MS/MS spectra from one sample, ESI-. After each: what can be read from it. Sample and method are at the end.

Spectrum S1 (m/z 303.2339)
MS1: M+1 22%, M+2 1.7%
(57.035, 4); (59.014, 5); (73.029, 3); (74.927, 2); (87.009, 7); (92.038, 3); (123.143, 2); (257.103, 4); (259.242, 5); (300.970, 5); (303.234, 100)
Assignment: The ion is C20H31O2-. This scan alone may not settle the call. It comes off at 10.6 min. Collision energy 28.

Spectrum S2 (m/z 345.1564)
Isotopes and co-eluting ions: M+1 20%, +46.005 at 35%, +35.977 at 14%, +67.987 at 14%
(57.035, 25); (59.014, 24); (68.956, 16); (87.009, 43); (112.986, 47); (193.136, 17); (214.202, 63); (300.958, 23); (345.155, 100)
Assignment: Best ion formula, uncertain: C16H25O8-. This scan alone may not settle the call. It comes off at 10.6 min. Collision energy 28.

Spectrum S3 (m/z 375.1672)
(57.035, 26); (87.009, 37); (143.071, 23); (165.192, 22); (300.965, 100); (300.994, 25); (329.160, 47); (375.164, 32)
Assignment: Best ion formula, uncertain: C17H27O9-. This scan alone may not settle the call. The spectrum may be mixed. It comes off at 10.6 min. Collision energy 28.

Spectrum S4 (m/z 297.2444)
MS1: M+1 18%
(57.035, 3) <C3H5O->; (59.014, 6) <C2H3O2->; (87.009, 3) <C3H3O3->; (94.922, 2); (253.144, 3); (253.179, 3); (253.218, 3) <C16H29O2- loss of C2H4O>; (253.253, 2); (297.244, 100) <C18H33O3- (precursor)>
Assignment: Best ion formula, uncertain: C18H33O3-. (p = 0.90). It comes off at 10.6 min. Collision energy 28.

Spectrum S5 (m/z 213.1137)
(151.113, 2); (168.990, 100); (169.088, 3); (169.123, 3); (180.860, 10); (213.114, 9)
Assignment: Best ion formula, uncertain: C11H17O4-. This ion alone may not settle the call. Much of the strong signal is not assigned to this ion. The spectrum may be mixed. It comes off at 10.6 min. Collision energy 28.

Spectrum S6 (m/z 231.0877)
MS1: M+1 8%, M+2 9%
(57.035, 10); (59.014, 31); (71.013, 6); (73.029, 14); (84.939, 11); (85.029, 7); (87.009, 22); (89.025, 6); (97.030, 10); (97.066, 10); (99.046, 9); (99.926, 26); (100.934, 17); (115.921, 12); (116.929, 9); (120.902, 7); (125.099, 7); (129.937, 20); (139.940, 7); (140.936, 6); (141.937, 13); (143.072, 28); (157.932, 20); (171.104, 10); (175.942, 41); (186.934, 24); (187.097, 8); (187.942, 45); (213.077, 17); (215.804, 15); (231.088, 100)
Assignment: Best ion formula, uncertain: C10H15O6-. The call may need more than this one scan. It comes off at 10.6 min. Collision energy 28.

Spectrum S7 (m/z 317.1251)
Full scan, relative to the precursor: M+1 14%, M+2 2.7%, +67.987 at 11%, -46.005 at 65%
(57.035, 57) <C3H5O->; (59.014, 68) <C2H3O2->; (73.029, 28) <C3H5O2->; (87.009, 92) <C3H3O3->; (94.130, 26); (96.912, 23); (99.045, 45) <C5H7O2->; (112.986, 25); (143.071, 36) <C7H11O3->; (183.008, 22); (271.118, 100); (300.976, 45); (317.123, 74) <C14H21O8- (precursor)>
Assignment: The ion is C14H21O8-. (p = 0.94). It comes off at 10.6 min. Collision energy 28.

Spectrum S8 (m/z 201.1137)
(57.035, 8) <C3H5O->; (59.014, 26) <C2H3O2->; (73.029, 7) <C3H5O2->; (78.058, 4); (83.050, 7) <C5H7O->; (83.964, 5); (87.009, 61) <C3H3O3->; (95.051, 6) <C6H7O->; (99.045, 10) <C5H7O2->; (103.004, 10) <C3H3O4- loss of C7H14>; (113.061, 19) <C6H9O2- loss of C4H8O2>; (139.040, 7) <C7H7O3- loss of C3H10O>; (139.077, 11) <C8H11O2- loss of C2H6O2>; (139.113, 52) <C9H15O- loss of CH2O3>; (143.072, 5) <C7H11O3- loss of C3H6O>; (157.087, 23) <C8H13O3- loss of C2H4O>; (157.124, 6) <C9H17O2- loss of CO2>; (163.840, 7); (164.836, 100); (165.838, 8); (166.833, 36); (183.103, 16) <C10H15O3- loss of H2O>; (201.113, 97) <C10H17O4- (precursor)>
Assignment: The ion is C10H17O4-. (p = 0.97) The spectrum may be mixed. It comes off at 10.6 min. Collision energy 28.

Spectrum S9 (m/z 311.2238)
(54.072, 5); (59.014, 6) <C2H3O2->; (73.029, 5) <C3H5O2->; (217.017, 9); (217.795, 6); (223.171, 10) <C14H23O2- loss of C4H8O2>; (223.207, 7) <C15H27O- loss of C3H4O3>; (267.198, 7); (293.213, 17) <C18H29O3- loss of H2O>; (300.979, 5); (311.224, 100) <C18H31O4- (precursor)>
Assignment: C18H31O4-; most likely C18H32O4 as [M-H]-. No structure assigned. (p = 0.75) The spectrum may be mixed. It comes off at 10.6 min. Collision energy 28.

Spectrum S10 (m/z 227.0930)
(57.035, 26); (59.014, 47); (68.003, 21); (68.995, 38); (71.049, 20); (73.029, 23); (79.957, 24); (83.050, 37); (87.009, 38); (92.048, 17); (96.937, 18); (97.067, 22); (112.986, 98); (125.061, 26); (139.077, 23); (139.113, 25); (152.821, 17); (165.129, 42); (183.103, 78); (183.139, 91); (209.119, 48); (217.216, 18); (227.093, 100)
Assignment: Best ion formula, uncertain: C11H15O5-. The spectrum may be mixed. It comes off at 10.6 min. Collision energy 28.

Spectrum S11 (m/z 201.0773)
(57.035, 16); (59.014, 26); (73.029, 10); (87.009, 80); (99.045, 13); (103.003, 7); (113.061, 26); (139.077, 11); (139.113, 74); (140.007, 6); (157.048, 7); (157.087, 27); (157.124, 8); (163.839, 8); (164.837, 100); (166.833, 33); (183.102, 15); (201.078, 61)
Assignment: Best ion formula, uncertain: C9H13O5-. The call may need more than this one scan. The spectrum may be mixed. It comes off at 10.6 min. Collision energy 28.

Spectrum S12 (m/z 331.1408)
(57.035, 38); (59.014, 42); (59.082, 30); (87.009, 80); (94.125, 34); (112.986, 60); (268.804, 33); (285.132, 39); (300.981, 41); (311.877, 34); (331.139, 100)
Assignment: Best ion formula, uncertain: C15H23O8-. The spectrum may be mixed. It comes off at 10.6 min. Collision energy 28.

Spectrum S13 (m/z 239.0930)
(57.035, 39) <C3H5O->; (59.014, 23) <C2H3O2->; (111.045, 22) <C6H7O2->; (135.082, 25) <C9H11O->; (151.114, 23) <C10H15O- loss of C2O4>; (168.973, 11); (177.093, 13) <C11H13O2- loss of CH2O3>; (195.103, 30) <C11H15O3- loss of CO2>; (195.139, 82); (195.175, 14); (239.094, 100) <C12H15O5- (precursor)>
Assignment: C12H15O5-; most likely C12H16O5 as [M-H]-. No structure assigned. (p = 0.88) The spectrum may be mixed. It comes off at 10.7 min. Collision energy 28.
Chance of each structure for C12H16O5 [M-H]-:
0.19 3,4-dimethyl-5-carboxyethyl-2-furanpropanoic acid, Cc1c(CCC(=O)O)oc(CCC(=O)O)c1C
0.13 CMPF, CCCc1oc(CCC(=O)O)c(C(=O)O)c1C
0.05 2-carboxyethyl-5-furanpentanoic acid, O=C(O)CCCCc1ccc(CCC(=O)O)o1
0.63 not listed

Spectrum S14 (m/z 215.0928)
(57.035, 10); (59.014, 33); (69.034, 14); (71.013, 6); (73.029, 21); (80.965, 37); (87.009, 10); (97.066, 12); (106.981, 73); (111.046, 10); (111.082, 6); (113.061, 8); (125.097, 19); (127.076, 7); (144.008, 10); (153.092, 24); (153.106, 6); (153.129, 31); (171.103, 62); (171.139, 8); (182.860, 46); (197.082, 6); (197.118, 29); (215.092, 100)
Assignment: The ion is C10H15O5-. The spectrum may be mixed. It comes off at 10.7 min. Collision energy 28.

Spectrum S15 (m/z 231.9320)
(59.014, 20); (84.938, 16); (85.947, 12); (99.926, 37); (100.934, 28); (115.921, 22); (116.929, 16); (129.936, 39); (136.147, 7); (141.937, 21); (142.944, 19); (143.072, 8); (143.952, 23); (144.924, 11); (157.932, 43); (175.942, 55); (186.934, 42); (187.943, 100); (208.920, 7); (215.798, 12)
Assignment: Reads as inorganic or metal-containing ion. (p = 0.80). It comes off at 10.7 min. Collision energy 28.

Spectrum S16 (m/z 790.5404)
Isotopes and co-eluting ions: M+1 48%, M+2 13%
(59.014, 5) <C2H3O2->; (78.959, 13) <O3P->; (94.129, 6); (140.012, 14) <C2H7NO4P->; (196.038, 10) <C5H11NO5P->; (216.226, 9); (229.197, 5) <C17H25->; (249.885, 4); (251.129, 4) <C14H19O4->; (255.234, 10) <C16H31O2->; (281.248, 6) <C18H33O2->; (283.268, 89); (284.270, 5); (327.234, 56) <C22H31O2->; (328.234, 7); (462.916, 4); (480.310, 7) <C23H47NO7P->; (617.379, 4); (790.540, 100) <C45H77NO8P- (precursor)>
Assignment: The ion is C45H77NO8P-. Likely class: Glycerophospholipids. (p = 0.99). It comes off at 10.7 min. Collision energy 28.

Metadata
Species: Mus musculus
Acquired on: Thermo Q Exactive HF hybrid Orbitrap
Preparation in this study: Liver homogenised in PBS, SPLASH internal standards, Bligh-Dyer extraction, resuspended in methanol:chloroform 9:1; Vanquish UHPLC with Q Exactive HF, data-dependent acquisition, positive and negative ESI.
Medium: standard chow diet
Material: liver
Dataset: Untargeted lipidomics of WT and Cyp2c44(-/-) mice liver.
